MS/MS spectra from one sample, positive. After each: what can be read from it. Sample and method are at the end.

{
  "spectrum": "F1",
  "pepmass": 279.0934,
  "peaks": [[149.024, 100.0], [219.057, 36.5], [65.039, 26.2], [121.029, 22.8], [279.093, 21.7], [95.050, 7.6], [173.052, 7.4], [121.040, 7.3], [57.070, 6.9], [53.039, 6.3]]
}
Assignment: Composition C18H16OP+; not identified further. Much of the strong signal is not assigned to this ion. Elutes at 23.4 min.

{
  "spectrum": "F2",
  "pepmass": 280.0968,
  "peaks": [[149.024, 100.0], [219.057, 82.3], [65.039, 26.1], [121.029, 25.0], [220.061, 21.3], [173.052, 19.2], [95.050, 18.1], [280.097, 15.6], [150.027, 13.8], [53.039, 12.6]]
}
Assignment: Tentative composition C18H16OP+. What was isolated is the M+1 isotope of that ion. Elutes at 23.4 min.

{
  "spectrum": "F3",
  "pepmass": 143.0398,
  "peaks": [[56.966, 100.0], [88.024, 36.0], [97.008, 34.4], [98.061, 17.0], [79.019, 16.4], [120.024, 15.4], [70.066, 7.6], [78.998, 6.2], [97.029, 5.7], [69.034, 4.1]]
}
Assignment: Low-mass fragments fit 98.061 C5H8NO+. Elutes at 23.5 min.

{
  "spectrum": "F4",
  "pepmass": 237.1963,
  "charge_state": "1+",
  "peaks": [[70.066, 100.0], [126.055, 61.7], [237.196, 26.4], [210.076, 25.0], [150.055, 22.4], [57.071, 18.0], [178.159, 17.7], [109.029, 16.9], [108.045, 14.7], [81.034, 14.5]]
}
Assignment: Tentative composition C14H25N2O+. (p = 0.81). Elutes at 23.5 min.
Peaks: 57.071 C4H9+ (loss of C10H16N2O); 70.066 C4H8N+ (loss of C10H17NO); 81.034 C5H5O+ (loss of C9H20N2); 108.045 C6H6NO+ (loss of C8H19N); 178.159 C12H20N+ (loss of C2H5NO); 237.196 C14H25N2O+ precursor

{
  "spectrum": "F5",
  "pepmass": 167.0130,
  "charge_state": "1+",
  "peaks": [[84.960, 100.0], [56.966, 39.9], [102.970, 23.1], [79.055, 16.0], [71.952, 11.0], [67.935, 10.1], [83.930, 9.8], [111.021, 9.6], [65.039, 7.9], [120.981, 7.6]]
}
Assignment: Reads as calcium adduct ion (CaC5H7N2O2+). (p = 0.75). Elutes at 23.5 min.

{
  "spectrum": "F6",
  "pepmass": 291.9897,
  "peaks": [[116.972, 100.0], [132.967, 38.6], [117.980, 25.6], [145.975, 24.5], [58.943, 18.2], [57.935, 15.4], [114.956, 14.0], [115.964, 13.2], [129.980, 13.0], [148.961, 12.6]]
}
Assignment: Likely inorganic or metal-containing ion. (p = 0.80). Elutes at 23.5 min.

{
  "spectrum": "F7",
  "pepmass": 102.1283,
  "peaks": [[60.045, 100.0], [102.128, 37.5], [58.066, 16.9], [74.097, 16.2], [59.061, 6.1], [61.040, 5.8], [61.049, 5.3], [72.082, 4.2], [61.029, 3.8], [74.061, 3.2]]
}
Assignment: Composition C6H16N+; not identified further. Much of the strong signal is not assigned to this ion. Elutes at 23.5 min.

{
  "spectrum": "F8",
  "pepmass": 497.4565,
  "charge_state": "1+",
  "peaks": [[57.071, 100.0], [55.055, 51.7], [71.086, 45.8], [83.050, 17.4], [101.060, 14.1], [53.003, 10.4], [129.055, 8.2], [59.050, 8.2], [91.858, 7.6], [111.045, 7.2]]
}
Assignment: Tentative composition C31H61O4+. Likely class: Fatty Acyls. (p = 0.81). Elutes at 23.5 min.
Peaks: 53.003 C3HO+; 55.055 C4H7+; 57.071 C4H9+; 59.050 C3H7O+; 71.086 C5H11+; 83.050 C5H7O+; 101.060 C5H9O2+; 111.045 C6H7O2+; 129.055 C6H9O3+

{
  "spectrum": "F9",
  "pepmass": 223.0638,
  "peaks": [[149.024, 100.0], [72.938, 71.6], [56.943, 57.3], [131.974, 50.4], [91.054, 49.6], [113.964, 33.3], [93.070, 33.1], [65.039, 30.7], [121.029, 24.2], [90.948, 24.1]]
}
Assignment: Reads as iron adduct ion (FeC8H15N4+). (p = 0.82). Elutes at 23.6 min.

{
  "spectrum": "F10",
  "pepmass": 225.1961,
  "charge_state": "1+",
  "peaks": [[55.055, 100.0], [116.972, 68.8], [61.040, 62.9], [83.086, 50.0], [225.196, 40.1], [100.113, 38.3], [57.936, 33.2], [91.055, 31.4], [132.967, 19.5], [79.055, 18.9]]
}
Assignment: [M+H]+ of C13H24N2O; a weak lead is Dicyclohexylurea, O=C(NC1CCCCC1)NC1CCCCC1 or something close to it. (p = 0.69). Elutes at 23.6 min.
Ranked candidates for C13H24N2O [M+H]+: Dicyclohexylurea, O=C(NC1CCCCC1)NC1CCCCC1 0.26; other 0.74
Peaks: 55.055 C4H7+ (loss of C9H18N2O); 79.055 C6H7+ (loss of C7H18N2O); 83.086 C6H11+ (loss of C7H14N2O); 91.055 C7H7+ (loss of C6H18N2O); 100.113 C6H14N+ (loss of C7H11NO); 225.196 C13H25N2O+ precursor

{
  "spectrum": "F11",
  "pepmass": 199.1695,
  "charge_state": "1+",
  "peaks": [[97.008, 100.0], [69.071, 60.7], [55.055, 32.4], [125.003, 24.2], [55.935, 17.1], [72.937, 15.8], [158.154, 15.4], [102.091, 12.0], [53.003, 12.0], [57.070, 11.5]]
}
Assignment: Ion C12H23O2+, likely [M+H]+ of C12H22O2; structure open. Much of the strong signal is not assigned to this ion. Elutes at 23.6 min.

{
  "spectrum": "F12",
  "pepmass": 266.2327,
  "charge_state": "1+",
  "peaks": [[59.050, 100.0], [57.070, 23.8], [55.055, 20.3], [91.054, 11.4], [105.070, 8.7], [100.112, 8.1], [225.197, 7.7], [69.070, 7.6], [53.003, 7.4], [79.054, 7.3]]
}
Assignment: Low-mass fragments fit 57.070 C4H9+, 55.055 C4H7+. Elutes at 23.7 min.

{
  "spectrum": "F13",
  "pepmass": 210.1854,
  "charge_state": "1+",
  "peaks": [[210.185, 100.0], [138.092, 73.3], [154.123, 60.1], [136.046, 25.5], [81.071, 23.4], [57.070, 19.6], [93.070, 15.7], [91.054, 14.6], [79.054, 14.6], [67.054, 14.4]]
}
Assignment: Ion C13H24NO+, likely [M+H]+ of C13H23NO; structure open. (p = 0.86). Elutes at 23.7 min.
Peaks: 57.070 C4H9+ (loss of C9H15NO); 67.054 C5H7+ (loss of C8H17NO); 79.054 C6H7+ (loss of C7H17NO); 81.071 C6H9+ (loss of C7H15NO); 91.054 C7H7+ (loss of C6H17NO); 93.070 C7H9+ (loss of C6H15NO); 138.092 C8H12NO+ (loss of C5H12); 154.123 C9H16NO+ (loss of C4H8); 210.185 C13H24NO+ precursor

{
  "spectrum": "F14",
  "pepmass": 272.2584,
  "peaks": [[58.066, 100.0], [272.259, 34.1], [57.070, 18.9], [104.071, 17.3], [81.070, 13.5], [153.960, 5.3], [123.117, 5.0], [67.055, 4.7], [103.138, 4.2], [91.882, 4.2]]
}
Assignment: [M+H]+ of C16H33NO2; a weak lead is 2-(Dodecyldimethylammonio)acetate, CCCCCCCCCCCC[N+](C)(C)CC(=O)[O-] or something close to it. Likely class: Carboxylic acids and derivatives. (p = 0.64). Elutes at 23.7 min.
Ranked candidates for C16H33NO2 [M+H]+: 2-(Dodecyldimethylammonio)acetate, CCCCCCCCCCCC[N+](C)(C)CC(=O)[O-] 0.64; other 0.36
Peaks: 57.070 C4H9+; 58.066 C3H8N+; 67.055 C5H7+; 81.070 C6H9+ (loss of C10H25NO2); 104.071 C4H10NO2+ (loss of C12H24); 123.117 C9H15+ (loss of C7H19NO2); 272.259 C16H34NO2+ precursor

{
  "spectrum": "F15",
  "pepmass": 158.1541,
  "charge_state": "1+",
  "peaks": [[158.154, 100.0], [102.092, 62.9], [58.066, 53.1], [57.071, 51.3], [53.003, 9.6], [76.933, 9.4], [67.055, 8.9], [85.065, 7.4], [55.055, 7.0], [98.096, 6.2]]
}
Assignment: Ion C9H20NO+, likely [M+H]+ of C9H19NO; structure open. (p = 0.80). Elutes at 23.7 min.
Peaks: 55.055 C4H7+ (loss of C5H13NO); 57.071 C4H9+ (loss of C5H11NO); 58.066 C3H8N+ (loss of C6H12O); 67.055 C5H7+ (loss of C4H13NO); 85.065 C5H9O+ (loss of C4H11N); 98.096 C6H12N+ (loss of C3H8O); 102.092 C5H12NO+ (loss of C4H8); 158.154 C9H20NO+ precursor

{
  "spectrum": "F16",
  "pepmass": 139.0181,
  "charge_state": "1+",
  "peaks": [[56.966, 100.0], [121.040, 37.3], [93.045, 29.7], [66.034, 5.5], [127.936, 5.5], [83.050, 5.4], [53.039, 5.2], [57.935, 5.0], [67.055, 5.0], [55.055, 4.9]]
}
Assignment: Low-mass fragments fit 93.045 C5H5N2+, 66.034 C4H4N+. Elutes at 23.7 min.

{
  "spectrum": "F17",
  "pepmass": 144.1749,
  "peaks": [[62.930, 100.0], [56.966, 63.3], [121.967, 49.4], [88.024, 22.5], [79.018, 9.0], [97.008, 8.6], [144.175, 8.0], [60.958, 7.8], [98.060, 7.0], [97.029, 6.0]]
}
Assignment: Tentative composition C9H22N+. This spectrum alone may not be enough to confirm it. Much of the strong signal is not assigned to this ion. Elutes at 23.7 min.

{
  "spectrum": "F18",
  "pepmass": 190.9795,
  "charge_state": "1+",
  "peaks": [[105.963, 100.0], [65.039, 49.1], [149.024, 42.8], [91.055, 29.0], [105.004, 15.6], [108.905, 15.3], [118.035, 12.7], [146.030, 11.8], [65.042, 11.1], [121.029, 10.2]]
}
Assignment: Not annotated. Elutes at 23.7 min.

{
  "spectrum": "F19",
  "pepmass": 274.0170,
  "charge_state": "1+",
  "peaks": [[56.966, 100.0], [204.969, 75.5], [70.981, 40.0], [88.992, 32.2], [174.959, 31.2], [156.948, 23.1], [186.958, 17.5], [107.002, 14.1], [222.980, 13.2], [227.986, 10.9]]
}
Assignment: Likely inorganic or metal-containing ion. (p = 0.80). Elutes at 23.7 min.

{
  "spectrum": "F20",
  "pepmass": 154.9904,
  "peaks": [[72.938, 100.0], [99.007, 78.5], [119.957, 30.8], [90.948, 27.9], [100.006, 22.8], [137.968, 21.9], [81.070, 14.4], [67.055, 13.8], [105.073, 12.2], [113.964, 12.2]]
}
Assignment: Likely inorganic or metal-containing ion. (p = 0.80). Elutes at 23.8 min.

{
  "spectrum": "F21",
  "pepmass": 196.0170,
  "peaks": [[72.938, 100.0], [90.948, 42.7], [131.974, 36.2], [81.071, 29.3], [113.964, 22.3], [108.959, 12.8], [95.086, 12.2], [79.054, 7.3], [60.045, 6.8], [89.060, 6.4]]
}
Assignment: Likely inorganic or metal-containing ion. (p = 0.80). Elutes at 23.8 min.

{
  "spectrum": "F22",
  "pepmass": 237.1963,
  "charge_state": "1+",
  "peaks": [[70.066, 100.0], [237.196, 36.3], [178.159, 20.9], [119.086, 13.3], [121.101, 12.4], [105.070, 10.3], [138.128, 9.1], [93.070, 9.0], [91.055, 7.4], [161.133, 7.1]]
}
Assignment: Ion C14H25N2O+, likely [M+H]+ of C14H24N2O; structure open. (p = 0.76). Elutes at 23.8 min.
Peaks: 70.066 C4H8N+ (loss of C10H17NO); 91.055 C7H7+ (loss of C7H18N2O); 93.070 C7H9+ (loss of C7H16N2O); 105.070 C8H9+ (loss of C6H16N2O); 119.086 C9H11+ (loss of C5H14N2O); 121.101 C9H13+ (loss of C5H12N2O); 138.128 C9H16N+ (loss of C5H9NO); 161.133 C12H17+ (loss of C2H8N2O); 178.159 C12H20N+ (loss of C2H5NO); 237.196 C14H25N2O+ precursor

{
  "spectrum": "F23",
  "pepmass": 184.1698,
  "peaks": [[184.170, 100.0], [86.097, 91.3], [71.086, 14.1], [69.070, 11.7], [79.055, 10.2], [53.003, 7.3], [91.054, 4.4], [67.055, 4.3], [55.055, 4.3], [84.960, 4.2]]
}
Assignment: Ion C11H22NO+, likely [M+H]+ of C11H21NO; structure open. (p = 0.89). Elutes at 23.8 min.
Peaks: 53.003 C3HO+ (loss of C8H21N); 55.055 C4H7+ (loss of C7H15NO); 67.055 C5H7+ (loss of C6H15NO); 69.070 C5H9+ (loss of C6H13NO); 71.086 C5H11+ (loss of C6H11NO); 79.055 C6H7+ (loss of C5H15NO); 86.097 C5H12N+ (loss of C6H10O); 91.054 C7H7+ (loss of C4H15NO); 184.170 C11H22NO+ precursor

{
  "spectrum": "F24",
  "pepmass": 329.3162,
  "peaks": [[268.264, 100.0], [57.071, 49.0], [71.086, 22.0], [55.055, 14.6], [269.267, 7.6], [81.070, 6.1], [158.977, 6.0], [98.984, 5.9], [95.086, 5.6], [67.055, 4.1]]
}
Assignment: Likely N,N-dimethyl-3-(tetradecanoylamino)propan-1-amine oxide, CCCCCCCCCCCCCC(=O)NCCC[N+](C)(C)[O-] or a close isomer (C19H40N2O2, [M+H]+). Likely class: Fatty Acyls. (p = 0.75). Elutes at 23.8 min.
Ranked candidates for C19H40N2O2 [M+H]+: N,N-dimethyl-3-(tetradecanoylamino)propan-1-amine oxide, CCCCCCCCCCCCCC(=O)NCCC[N+](C)(C)[O-] 0.75; other 0.25
Peaks: 55.055 C4H7+; 57.071 C4H9+; 67.055 C5H7+; 71.086 C5H11+; 81.070 C6H9+; 95.086 C7H11+; 268.264 C17H34NO+ (loss of C2H7NO)

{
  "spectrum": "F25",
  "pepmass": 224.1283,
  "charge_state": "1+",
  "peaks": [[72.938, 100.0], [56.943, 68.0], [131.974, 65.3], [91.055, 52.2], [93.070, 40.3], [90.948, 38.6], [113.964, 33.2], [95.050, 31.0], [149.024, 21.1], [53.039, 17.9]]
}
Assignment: Composition C12H18NO3+; not identified further. Much of the strong signal is not assigned to this ion. Elutes at 23.8 min.

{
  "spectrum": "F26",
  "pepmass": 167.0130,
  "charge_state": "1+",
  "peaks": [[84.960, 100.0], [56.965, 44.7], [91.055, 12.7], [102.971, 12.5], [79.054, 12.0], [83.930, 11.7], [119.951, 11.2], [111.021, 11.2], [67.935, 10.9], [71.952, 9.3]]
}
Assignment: Reads as calcium adduct ion (CaC5H7N2O2+). (p = 0.75). Elutes at 23.8 min.

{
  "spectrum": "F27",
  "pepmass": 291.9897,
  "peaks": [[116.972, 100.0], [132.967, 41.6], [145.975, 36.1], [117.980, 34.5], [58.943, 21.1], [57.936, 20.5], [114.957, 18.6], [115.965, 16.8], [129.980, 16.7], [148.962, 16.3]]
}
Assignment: Likely inorganic or metal-containing ion. (p = 0.80). Elutes at 23.9 min.

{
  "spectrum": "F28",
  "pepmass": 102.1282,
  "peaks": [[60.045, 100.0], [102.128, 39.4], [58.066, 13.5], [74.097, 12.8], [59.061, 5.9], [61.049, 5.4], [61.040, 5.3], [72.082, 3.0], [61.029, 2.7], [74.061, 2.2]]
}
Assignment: Composition C6H16N+; not identified further. Much of the strong signal is not assigned to this ion. Elutes at 23.9 min.

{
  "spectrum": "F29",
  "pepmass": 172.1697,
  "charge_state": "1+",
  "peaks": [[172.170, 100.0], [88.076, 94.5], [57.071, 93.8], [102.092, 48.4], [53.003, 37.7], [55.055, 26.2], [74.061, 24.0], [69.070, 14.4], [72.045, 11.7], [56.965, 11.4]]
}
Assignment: Likely Decanamide, CCCCCCCCCC(N)=O (C10H21NO, [M+H]+). Likely class: Fatty Acyls. (p = 0.71). Elutes at 23.9 min.
Ranked candidates for C10H21NO [M+H]+: Decanamide, CCCCCCCCCC(N)=O 0.71; other 0.29
Peaks: 55.055 C4H7+ (loss of C6H15NO); 57.071 C4H9+ (loss of C6H13NO); 69.070 C5H9+ (loss of C5H13NO); 72.045 C3H6NO+ (loss of C7H16); 74.061 C3H8NO+ (loss of C7H14); 88.076 C4H10NO+ (loss of C6H12); 102.092 C5H12NO+ (loss of C5H10); 172.170 C10H22NO+ precursor

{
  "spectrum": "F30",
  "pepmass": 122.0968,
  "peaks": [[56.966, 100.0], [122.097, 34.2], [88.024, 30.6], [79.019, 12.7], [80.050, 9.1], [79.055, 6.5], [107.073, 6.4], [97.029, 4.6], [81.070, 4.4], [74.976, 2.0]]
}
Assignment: Tentative composition C8H12N+. This scan alone may not settle the call. Much of the strong signal is not assigned to this ion. Elutes at 23.9 min.

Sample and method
Mass spectrometer: Thermo-Fisher Q-Orbitrap MS/MS
Preparation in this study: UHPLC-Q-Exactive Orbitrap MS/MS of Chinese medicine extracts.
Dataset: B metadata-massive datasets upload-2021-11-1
